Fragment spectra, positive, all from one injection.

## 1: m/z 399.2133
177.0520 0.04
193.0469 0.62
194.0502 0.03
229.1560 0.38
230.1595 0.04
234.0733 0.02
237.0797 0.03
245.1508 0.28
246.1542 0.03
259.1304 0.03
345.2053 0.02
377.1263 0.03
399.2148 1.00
C22H32NaO5+; most likely C22H32O5 as [M+Na]+. No structure assigned. A better scan would help confirm this. RT 4.6 min.
Assigned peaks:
m/z 399.2148 C22H32NaO5+ precursor
m/z 259.1304 C14H20NaO3+
m/z 245.1508 C14H22NaO2+
m/z 229.1560 C14H22NaO+
m/z 193.0469 C8H10NaO4+
m/z 177.0520 C8H10NaO3+

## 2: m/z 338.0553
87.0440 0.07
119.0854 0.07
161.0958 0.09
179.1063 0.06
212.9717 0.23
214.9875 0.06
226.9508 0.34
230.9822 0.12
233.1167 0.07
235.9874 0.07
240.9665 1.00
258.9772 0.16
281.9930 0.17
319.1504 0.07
Likely inorganic or metal-containing ion. RT 4.6 min.

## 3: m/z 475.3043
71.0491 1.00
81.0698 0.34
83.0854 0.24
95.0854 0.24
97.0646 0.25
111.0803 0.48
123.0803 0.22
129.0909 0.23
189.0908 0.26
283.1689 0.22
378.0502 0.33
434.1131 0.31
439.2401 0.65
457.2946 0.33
Best ion formula, uncertain: C28H43O6+. RT 4.6 min.
Assigned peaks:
m/z 457.2946 C28H41O5+
m/z 283.1689 C19H23O2+
m/z 189.0908 C12H13O2+
m/z 129.0909 C7H13O2+
m/z 123.0803 C8H11O+
m/z 111.0803 C7H11O+
m/z 97.0646 C6H9O+
m/z 95.0854 C7H11+
m/z 83.0854 C6H11+
m/z 81.0698 C6H9+
m/z 71.0491 C4H7O+

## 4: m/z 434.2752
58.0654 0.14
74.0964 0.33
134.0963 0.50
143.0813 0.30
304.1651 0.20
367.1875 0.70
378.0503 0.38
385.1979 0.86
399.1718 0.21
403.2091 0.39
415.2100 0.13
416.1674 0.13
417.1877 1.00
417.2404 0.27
C22H36N5O4+; most likely C22H32N4O4 as [M+NH4]+. No structure assigned. Much of the strong signal is not assigned to this ion. RT 4.6 min.

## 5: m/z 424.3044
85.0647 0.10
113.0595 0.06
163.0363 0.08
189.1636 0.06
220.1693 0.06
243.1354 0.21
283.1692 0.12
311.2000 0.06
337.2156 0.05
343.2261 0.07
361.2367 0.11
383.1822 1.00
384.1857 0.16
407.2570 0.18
Ion formula C24H42NO5+; adduct and structure open. A better scan would help confirm this. Much of the strong signal is not assigned to this ion. RT 4.6 min.

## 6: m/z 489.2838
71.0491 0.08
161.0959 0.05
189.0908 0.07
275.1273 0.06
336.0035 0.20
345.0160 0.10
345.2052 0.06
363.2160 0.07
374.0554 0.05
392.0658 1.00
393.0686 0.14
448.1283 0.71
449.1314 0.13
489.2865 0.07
Best ion formula, uncertain: C28H41O7+. A better scan would help confirm this. Much of the strong signal is not assigned to this ion. RT 4.6 min.

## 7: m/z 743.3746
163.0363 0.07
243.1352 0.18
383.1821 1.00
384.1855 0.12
Best ion formula, uncertain: C42H56NaO10+. RT 4.7 min.
Assigned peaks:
m/z 383.1821 C21H28NaO5+
m/z 243.1352 C14H20NaO2+
m/z 163.0363 C7H8NaO3+

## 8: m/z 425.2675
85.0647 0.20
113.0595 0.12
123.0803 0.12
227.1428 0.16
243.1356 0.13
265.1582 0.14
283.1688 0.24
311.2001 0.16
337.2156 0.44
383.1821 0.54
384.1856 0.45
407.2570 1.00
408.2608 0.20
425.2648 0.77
Precursor loses H2O to 407.2570. Low-mass fragments fit 123.0803 C8H11O+, 113.0595 C6H9O2+, 85.0647 C5H9O+. RT 4.7 min.

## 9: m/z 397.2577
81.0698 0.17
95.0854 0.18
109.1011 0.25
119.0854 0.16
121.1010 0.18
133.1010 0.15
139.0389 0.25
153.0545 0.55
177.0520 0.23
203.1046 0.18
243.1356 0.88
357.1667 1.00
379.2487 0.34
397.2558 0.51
C22H37O6+; most likely C22H36O6 as [M+H]+. No structure assigned. Likely class: Prenol lipids. RT 4.7 min.
Assigned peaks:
m/z 397.2558 C22H37O6+ precursor
m/z 379.2487 C22H35O5+
m/z 153.0545 C8H9O3+
m/z 139.0389 C7H7O3+
m/z 133.1010 C10H13+
m/z 119.0854 C9H11+
m/z 109.1011 C8H13+
m/z 95.0854 C7H11+
m/z 81.0698 C6H9+
Ranked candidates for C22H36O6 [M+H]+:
0.18 COC1CC(O)C(=O)C(CC=C(C)CCC=C(C)CCC(O)C(C)(C)O)=C1O (in silico)
0.82 something else

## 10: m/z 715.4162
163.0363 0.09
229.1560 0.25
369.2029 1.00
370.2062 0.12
Best ion formula, uncertain: C42H60NaO8+. RT 4.7 min.
Assigned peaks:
m/z 369.2029 C21H30NaO4+
m/z 229.1560 C14H22NaO+
m/z 163.0363 C7H8NaO3+

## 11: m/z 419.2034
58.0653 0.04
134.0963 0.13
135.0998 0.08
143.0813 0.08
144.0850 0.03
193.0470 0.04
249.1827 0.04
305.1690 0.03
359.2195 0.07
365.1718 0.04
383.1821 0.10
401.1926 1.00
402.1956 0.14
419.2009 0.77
Precursor loses H2O to 401.1926, 2 H2O to 383.1821. Low-mass fragments fit 143.0813 C6H11N2O2+, 134.0963 C9H12N+. Candidate ion formulas, none certain: C19H27N6O5+ 0.48. RT 4.7 min.

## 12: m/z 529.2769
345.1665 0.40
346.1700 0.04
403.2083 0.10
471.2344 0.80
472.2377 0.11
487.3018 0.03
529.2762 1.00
C28H42NaO8+; most likely C28H42O8 as [M+Na]+. No structure assigned. RT 4.7 min.
Assigned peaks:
m/z 529.2762 C28H42NaO8+ precursor
m/z 471.2344 C25H36NaO7+
m/z 403.2083 C21H32NaO6+
m/z 345.1665 C18H26NaO5+

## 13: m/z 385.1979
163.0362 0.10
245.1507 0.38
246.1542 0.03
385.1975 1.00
C21H30NaO5+; most likely C21H30O5 as [M+Na]+. No structure assigned. RT 4.7 min.
Assigned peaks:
m/z 385.1975 C21H30NaO5+ precursor
m/z 245.1507 C14H22NaO2+
m/z 163.0362 C7H8NaO3+
Ranked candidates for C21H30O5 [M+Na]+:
0.06 Talarolutin A, CC1CC(=O)C2=C(O1)OC1(C)CCC3C(C)(C)C(O)CC(=O)C3(C)C1C2
0.04 CC1CC(=O)C2=C(O1)OC1(C)CCC3(O)C(C)(C)CCC(=O)C3(C)C1C2
0.90 something else

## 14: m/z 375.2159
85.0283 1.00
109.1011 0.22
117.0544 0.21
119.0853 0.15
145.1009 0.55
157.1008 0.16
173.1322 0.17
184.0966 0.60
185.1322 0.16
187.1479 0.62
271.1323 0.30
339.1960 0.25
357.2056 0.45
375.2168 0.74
C22H31O5+; most likely C22H30O5 as [M+H]+. No structure assigned. RT 4.7 min.
Assigned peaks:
m/z 375.2168 C22H31O5+ precursor
m/z 357.2056 C22H29O4+
m/z 339.1960 C22H27O3+
m/z 271.1323 C17H19O3+
m/z 187.1479 C14H19+
m/z 185.1322 C14H17+
m/z 173.1322 C13H17+
m/z 157.1008 C12H13+
m/z 145.1009 C11H13+
m/z 119.0853 C9H11+
m/z 117.0544 C5H9O3+
m/z 109.1011 C8H13+
m/z 85.0283 C4H5O2+

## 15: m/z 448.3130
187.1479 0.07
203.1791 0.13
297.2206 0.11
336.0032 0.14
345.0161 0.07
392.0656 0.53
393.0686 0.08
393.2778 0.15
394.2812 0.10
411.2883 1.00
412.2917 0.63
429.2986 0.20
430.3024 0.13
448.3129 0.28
Best ion formula, uncertain: C27H43O5+. What was isolated is the M+1 isotope of that ion. RT 4.7 min.

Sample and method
Sample origin: Alternaria
MS platform: Q Exactive
Sample: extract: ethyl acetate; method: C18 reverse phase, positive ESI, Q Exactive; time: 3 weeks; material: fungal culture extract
Study: Chemical and Genetic Fungal Diversity
Repository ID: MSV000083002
